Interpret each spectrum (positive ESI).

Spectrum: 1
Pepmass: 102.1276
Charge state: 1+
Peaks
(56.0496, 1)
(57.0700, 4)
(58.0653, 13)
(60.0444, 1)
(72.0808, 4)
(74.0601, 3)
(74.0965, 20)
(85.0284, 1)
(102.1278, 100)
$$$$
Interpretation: [M+H]+ of C6H15N; best candidate, uncertain: Triethylamine, CCN(CC)CC. Likely class: Organonitrogen compounds. Confidence 0.62. Retention 6.2 min. Energy setting: 60.
Peak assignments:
  m/z 102.1278 C6H16N+ (precursor)
  m/z 74.0965 C4H12N+
  m/z 72.0808 C4H10N+
  m/z 58.0653 C3H8N+
  m/z 57.0700 C4H9+
Chance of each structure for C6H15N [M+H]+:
  Triethylamine, CCN(CC)CC: 0.62
  none of these: 0.38

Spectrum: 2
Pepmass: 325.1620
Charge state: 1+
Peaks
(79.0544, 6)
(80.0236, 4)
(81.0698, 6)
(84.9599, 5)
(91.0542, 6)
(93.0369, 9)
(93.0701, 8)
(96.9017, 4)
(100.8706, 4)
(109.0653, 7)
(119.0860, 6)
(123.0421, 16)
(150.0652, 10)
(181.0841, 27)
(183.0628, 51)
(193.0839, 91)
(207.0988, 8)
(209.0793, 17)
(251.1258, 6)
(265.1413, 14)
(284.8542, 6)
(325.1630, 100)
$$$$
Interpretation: Likely formula C15H26O6 ([M+Na]+, ion C15H26NaO6+). Confidence 0.84. Retention 6.2 min. Energy setting: 60.
Peak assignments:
  m/z 325.1630 C15H26NaO6+ (precursor)
  m/z 265.1413 C13H22NaO4+
  m/z 251.1258 C12H20NaO4+
  m/z 209.0793 C9H14NaO4+
  m/z 207.0988 C10H16NaO3+
  m/z 193.0839 C9H14NaO3+
  m/z 183.0628 C7H12NaO4+
  m/z 181.0841 C8H14NaO3+
  m/z 123.0421 C5H8NaO2+
  m/z 119.0860 C9H11+
  m/z 109.0653 C7H9O+
  m/z 93.0701 C7H9+
  m/z 91.0542 C7H7+
  m/z 81.0698 C6H9+
  m/z 79.0544 C6H7+

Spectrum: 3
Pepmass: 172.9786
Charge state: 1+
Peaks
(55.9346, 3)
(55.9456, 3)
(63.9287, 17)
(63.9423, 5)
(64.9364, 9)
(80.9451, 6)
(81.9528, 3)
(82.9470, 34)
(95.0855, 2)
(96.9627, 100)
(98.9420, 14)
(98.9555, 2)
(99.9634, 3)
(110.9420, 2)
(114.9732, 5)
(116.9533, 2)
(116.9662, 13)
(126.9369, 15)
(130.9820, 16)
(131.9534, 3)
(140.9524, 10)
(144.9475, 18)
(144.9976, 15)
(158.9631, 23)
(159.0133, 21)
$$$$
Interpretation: Reads as inorganic or metal-containing ion. Confidence 0.80. Retention 6.2 min. Energy setting: 60.

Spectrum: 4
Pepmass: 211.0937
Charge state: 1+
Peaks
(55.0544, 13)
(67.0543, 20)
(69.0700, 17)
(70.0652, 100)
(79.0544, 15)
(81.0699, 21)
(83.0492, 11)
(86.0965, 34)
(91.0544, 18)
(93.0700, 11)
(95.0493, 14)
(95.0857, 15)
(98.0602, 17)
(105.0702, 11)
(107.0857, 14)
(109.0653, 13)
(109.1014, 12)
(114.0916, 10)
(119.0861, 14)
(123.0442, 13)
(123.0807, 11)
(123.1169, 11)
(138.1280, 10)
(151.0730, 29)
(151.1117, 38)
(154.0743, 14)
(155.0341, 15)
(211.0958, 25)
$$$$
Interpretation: Neutral losses: C2H4O2 to 151.0730. Fragments with one fitting formula: 109.1014 C8H13+, 95.0857 C7H11+, 83.0492 C5H7O+, 81.0699 C6H9+, 70.0652 C4H8N+, 69.0700 C5H9+, 67.0543 C5H7+, 55.0544 C4H7+. Often a marker: 70.0652 (proline immonium); isomers are possible. No formula scored well. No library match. Retention 6.2 min. Energy setting: 60.

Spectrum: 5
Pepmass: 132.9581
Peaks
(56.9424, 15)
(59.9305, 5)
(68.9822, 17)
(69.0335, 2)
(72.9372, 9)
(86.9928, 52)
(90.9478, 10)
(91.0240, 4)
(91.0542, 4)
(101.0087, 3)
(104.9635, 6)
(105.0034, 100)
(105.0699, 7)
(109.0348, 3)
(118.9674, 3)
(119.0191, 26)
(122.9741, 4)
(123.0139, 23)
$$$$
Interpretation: No formula scored well. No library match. The spectrum may be mixed. Retention 6.2 min. Energy setting: 60.

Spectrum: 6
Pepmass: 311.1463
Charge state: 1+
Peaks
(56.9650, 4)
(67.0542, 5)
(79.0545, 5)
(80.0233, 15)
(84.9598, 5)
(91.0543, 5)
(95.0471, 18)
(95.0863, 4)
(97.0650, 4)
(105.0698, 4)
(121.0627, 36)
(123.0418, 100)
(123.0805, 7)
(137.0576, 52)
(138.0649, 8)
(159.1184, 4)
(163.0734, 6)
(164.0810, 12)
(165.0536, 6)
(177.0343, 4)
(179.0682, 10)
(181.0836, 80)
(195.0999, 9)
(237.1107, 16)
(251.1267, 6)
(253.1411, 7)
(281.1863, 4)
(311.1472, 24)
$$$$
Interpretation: Likely formula C14H24O6 ([M+Na]+, ion C14H24NaO6+). This scan alone may not settle the call. Confidence 0.72. Retention 6.2 min. Energy setting: 60.
Peak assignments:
  m/z 311.1472 C14H24NaO6+ (precursor)
  m/z 253.1411 C12H22NaO4+
  m/z 237.1107 C11H18NaO4+
  m/z 195.0999 C9H16NaO3+
  m/z 181.0836 C8H14NaO3+
  m/z 179.0682 C8H12NaO3+
  m/z 163.0734 C8H12NaO2+
  m/z 137.0576 C6H10NaO2+
  m/z 123.0805 C8H11O+
  m/z 123.0418 C5H8NaO2+
  m/z 121.0627 C6H10NaO+
  m/z 97.0650 C6H9O+
  m/z 95.0863 C7H11+
  m/z 95.0471 C4H8NaO+
  m/z 91.0543 C7H7+
  m/z 79.0545 C6H7+
  m/z 67.0542 C5H7+

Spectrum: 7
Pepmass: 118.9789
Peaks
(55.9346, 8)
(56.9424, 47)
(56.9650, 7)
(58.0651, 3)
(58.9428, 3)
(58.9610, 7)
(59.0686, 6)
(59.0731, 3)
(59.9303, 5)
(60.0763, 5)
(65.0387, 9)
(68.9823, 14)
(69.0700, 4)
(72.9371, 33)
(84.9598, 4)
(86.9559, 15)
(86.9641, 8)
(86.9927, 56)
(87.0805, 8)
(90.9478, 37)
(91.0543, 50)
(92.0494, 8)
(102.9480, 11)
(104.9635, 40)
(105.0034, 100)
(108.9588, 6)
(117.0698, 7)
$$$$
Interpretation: Neutral losses: C2H4 to 90.9478, C2H6O to 72.9371. No formula scored well. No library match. Retention 6.2 min. Energy setting: 60.

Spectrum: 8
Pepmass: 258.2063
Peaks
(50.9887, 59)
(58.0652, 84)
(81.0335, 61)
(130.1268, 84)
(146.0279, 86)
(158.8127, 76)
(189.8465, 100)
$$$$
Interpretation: The ion is C14H28NO3+. This scan alone may not settle the call. Retention 6.2 min. Energy setting: 60.

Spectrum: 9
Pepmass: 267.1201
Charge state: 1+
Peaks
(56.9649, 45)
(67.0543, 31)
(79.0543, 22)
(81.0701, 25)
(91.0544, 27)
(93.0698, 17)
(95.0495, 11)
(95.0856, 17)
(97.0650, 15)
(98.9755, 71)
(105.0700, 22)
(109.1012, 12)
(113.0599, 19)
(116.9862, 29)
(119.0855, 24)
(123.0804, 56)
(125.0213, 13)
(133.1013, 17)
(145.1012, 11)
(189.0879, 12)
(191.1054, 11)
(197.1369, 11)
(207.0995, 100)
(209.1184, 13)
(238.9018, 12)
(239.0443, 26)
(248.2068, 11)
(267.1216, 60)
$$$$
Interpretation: Best ion formula, uncertain: C12H20NaO5+. This spectrum alone may not be enough to confirm it. Confidence 0.63. Retention 6.2 min. Energy setting: 60.
Peak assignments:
  m/z 267.1216 C12H20NaO5+ (precursor)
  m/z 207.0995 C10H16NaO3+
  m/z 189.0879 C10H14NaO2+
  m/z 145.1012 C11H13+
  m/z 133.1013 C10H13+
  m/z 125.0213 C4H6NaO3+
  m/z 123.0804 C8H11O+
  m/z 119.0855 C9H11+
  m/z 113.0599 C6H9O2+
  m/z 109.1012 C8H13+
  m/z 105.0700 C8H9+
  m/z 97.0650 C6H9O+
  m/z 95.0856 C7H11+
  m/z 95.0495 C6H7O+
  m/z 93.0698 C7H9+
  m/z 91.0544 C7H7+
  m/z 81.0701 C6H9+
  m/z 79.0543 C6H7+
  m/z 67.0543 C5H7+

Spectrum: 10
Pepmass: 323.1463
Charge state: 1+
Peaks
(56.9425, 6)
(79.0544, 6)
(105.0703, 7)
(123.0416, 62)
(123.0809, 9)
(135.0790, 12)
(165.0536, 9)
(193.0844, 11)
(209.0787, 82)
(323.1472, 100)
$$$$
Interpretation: Likely formula C15H24O6 ([M+Na]+, ion C15H24NaO6+). Confidence 0.79. Retention 6.2 min. Energy setting: 60.
Peak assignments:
  m/z 323.1472 C15H24NaO6+ (precursor)
  m/z 209.0787 C9H14NaO4+
  m/z 193.0844 C9H14NaO3+
  m/z 135.0790 C7H12NaO+
  m/z 123.0809 C8H11O+
  m/z 123.0416 C5H8NaO2+
  m/z 105.0703 C8H9+
  m/z 79.0544 C6H7+

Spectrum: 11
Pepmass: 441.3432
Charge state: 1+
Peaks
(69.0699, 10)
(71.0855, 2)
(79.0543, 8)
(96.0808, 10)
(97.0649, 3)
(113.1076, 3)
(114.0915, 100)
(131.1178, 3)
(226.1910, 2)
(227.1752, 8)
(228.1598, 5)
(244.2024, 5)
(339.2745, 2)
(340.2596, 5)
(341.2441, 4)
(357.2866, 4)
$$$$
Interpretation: Best ion formula, uncertain: C23H45N4O4+. Confidence 0.68. Retention 6.3 min. Energy setting: 60.
Peak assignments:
  m/z 341.2441 C18H33N2O4+
  m/z 340.2596 C18H34N3O3+
  m/z 244.2024 C12H26N3O2+
  m/z 228.1598 C12H22NO3+
  m/z 227.1752 C12H23N2O2+
  m/z 114.0915 C6H12NO+
  m/z 96.0808 C6H10N+
  m/z 79.0543 C6H7+
  m/z 69.0699 C5H9+

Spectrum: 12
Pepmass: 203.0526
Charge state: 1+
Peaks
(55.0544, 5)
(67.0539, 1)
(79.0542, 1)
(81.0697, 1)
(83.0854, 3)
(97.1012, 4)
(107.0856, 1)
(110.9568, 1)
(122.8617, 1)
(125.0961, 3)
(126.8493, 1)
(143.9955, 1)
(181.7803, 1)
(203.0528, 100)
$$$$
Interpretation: Best ion formula, uncertain: C6H12NaO6+. Retention 6.3 min. Energy setting: 60.

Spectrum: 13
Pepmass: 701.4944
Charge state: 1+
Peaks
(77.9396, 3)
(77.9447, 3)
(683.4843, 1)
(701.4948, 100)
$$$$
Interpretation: Best ion formula, uncertain: C36H66N6NaO6+. This ion alone may not settle the call. Retention 6.3 min. Energy setting: 60.

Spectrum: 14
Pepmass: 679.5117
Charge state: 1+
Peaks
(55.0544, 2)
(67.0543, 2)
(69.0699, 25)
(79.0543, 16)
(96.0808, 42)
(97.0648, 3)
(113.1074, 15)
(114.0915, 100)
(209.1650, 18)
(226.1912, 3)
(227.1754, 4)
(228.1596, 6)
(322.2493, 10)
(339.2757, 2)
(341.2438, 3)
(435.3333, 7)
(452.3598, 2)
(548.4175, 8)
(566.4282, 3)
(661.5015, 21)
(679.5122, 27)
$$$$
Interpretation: [M+H]+ of C36H66N6O6, probably O=C1CCCCCNC(=O)CCCCCNC(=O)CCCCCNC(=O)CCCCCNC(=O)CCCCCNC(=O)CCCCCN1. Likely class: Lactams. Confidence 0.73. Retention 6.3 min. Energy setting: 60.
Peak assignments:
  m/z 679.5122 C36H67N6O6+ (precursor)
  m/z 661.5015 C36H65N6O5+
  m/z 548.4175 C30H54N5O4+
  m/z 435.3333 C24H43N4O3+
  m/z 322.2493 C18H32N3O2+
  m/z 228.1596 C12H22NO3+
  m/z 209.1650 C12H21N2O+
  m/z 114.0915 C6H12NO+
  m/z 113.1074 C6H13N2+
  m/z 96.0808 C6H10N+
  m/z 79.0543 C6H7+
  m/z 69.0699 C5H9+
Chance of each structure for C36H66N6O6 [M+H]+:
  O=C1CCCCCNC(=O)CCCCCNC(=O)CCCCCNC(=O)CCCCCNC(=O)CCCCCNC(=O)CCCCCN1: 0.73
  none of these: 0.27

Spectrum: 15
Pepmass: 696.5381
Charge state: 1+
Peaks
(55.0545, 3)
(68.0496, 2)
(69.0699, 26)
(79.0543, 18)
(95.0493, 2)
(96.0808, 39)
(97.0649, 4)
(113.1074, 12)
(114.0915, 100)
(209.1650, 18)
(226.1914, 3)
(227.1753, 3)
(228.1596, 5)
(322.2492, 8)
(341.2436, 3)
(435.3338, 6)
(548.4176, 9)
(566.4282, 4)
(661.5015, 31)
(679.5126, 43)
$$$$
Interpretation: [M+NH4]+ of C36H66N6O6; best candidate, uncertain: O=C1CCCCCNC(=O)CCCCCNC(=O)CCCCCNC(=O)CCCCCNC(=O)CCCCCNC(=O)CCCCCN1. Confidence 0.58. Retention 6.3 min. Energy setting: 60.
Peak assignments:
  m/z 679.5126 C36H67N6O6+
  m/z 661.5015 C36H65N6O5+
  m/z 548.4176 C30H54N5O4+
  m/z 435.3338 C24H43N4O3+
  m/z 322.2492 C18H32N3O2+
  m/z 228.1596 C12H22NO3+
  m/z 209.1650 C12H21N2O+
  m/z 114.0915 C6H12NO+
  m/z 113.1074 C6H13N2+
  m/z 96.0808 C6H10N+
  m/z 79.0543 C6H7+
  m/z 69.0699 C5H9+
Chance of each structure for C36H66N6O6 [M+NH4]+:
  O=C1CCCCCNC(=O)CCCCCNC(=O)CCCCCNC(=O)CCCCCNC(=O)CCCCCNC(=O)CCCCCN1: 0.58
  none of these: 0.42

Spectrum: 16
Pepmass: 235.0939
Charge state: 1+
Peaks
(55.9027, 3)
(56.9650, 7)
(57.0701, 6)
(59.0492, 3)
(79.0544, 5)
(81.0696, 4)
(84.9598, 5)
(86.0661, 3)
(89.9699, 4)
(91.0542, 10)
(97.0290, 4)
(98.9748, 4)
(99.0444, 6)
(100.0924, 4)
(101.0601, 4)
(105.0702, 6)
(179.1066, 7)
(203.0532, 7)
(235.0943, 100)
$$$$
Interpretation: Likely formula C11H16O4 ([M+Na]+, ion C11H16NaO4+). This scan alone may not settle the call. Confidence 0.73. Retention 6.3 min. Energy setting: 60.
Peak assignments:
  m/z 235.0943 C11H16NaO4+ (precursor)
  m/z 105.0702 C8H9+
  m/z 101.0601 C5H9O2+
  m/z 99.0444 C5H7O2+
  m/z 97.0290 C5H5O2+
  m/z 91.0542 C7H7+
  m/z 81.0696 C6H9+
  m/z 79.0544 C6H7+
  m/z 59.0492 C3H7O+
  m/z 57.0701 C4H9+

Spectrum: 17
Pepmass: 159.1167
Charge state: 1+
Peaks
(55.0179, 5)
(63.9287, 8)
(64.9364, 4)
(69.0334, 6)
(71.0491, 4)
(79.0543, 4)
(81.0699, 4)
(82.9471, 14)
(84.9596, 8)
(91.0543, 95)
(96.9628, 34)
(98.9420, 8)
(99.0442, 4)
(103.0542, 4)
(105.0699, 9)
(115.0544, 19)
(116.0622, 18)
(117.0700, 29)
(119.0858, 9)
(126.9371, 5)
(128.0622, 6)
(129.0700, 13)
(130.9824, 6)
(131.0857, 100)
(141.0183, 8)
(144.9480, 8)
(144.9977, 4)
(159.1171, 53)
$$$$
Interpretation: Best ion formula, uncertain: C12H15+. Confidence 0.81. Retention 6.4 min. Energy setting: 60.
Peak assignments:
  m/z 159.1171 C12H15+ (precursor)
  m/z 131.0857 C10H11+
  m/z 129.0700 C10H9+
  m/z 119.0858 C9H11+
  m/z 117.0700 C9H9+
  m/z 116.0622 C9H8+•
  m/z 115.0544 C9H7+
  m/z 105.0699 C8H9+
  m/z 91.0543 C7H7+
  m/z 79.0543 C6H7+

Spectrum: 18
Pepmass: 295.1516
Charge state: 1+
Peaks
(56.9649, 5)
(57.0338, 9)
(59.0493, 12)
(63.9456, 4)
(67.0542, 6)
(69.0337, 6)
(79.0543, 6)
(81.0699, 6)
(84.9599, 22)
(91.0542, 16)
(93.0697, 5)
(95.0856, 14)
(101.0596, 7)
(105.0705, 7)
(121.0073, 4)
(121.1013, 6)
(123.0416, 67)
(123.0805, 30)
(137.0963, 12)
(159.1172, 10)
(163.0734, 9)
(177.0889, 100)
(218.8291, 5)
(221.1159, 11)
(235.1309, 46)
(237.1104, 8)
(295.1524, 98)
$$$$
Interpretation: Best ion formula, uncertain: C14H24NaO5+. Confidence 0.50. Retention 6.4 min. Energy setting: 60.
Peak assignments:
  m/z 295.1524 C14H24NaO5+ (precursor)
  m/z 237.1104 C11H18NaO4+
  m/z 235.1309 C12H20NaO3+
  m/z 221.1159 C11H18NaO3+
  m/z 177.0889 C9H14NaO2+
  m/z 163.0734 C8H12NaO2+
  m/z 159.1172 C12H15+
  m/z 137.0963 C9H13O+
  m/z 123.0805 C8H11O+
  m/z 123.0416 C5H8NaO2+
  m/z 121.1013 C9H13+
  m/z 105.0705 C8H9+
  m/z 101.0596 C5H9O2+
  m/z 95.0856 C7H11+
  m/z 93.0697 C7H9+
  m/z 91.0542 C7H7+
  m/z 81.0699 C6H9+
  m/z 79.0543 C6H7+
  m/z 69.0337 C4H5O+
  m/z 67.0542 C5H7+
  m/z 59.0493 C3H7O+
  m/z 57.0338 C3H5O+

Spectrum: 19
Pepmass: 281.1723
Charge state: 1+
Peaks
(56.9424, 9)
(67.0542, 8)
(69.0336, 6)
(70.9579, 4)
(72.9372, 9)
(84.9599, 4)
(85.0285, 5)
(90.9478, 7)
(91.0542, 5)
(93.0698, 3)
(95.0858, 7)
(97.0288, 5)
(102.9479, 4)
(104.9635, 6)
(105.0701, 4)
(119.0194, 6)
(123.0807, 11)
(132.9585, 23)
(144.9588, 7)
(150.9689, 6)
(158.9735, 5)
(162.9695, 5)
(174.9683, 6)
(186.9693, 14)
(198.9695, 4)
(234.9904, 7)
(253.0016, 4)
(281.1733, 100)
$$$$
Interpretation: Likely formula C14H26O4 ([M+Na]+, ion C14H26NaO4+). Retention 6.4 min. Energy setting: 60.

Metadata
Sample origin: Cormus domestica
MS platform: Thermo Q Exactive Orbitrap
Study design: Fruits of Cormus domestica were analysed by metabolomics at three ripening stages after harvest to describe chemical composition and nutraceutical properties. Fruits from three trees were stored about 2 weeks per stage and sampled at T1, T2 and T3.
Preparation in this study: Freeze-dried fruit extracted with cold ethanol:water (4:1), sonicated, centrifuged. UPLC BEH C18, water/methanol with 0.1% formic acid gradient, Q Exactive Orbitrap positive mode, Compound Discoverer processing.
Method: positive mode, data-dependent top5 MS2
Material: fruit
Time: T1 (harvest ripening stage 1)
Extract: ethanol:water 4:1
Study: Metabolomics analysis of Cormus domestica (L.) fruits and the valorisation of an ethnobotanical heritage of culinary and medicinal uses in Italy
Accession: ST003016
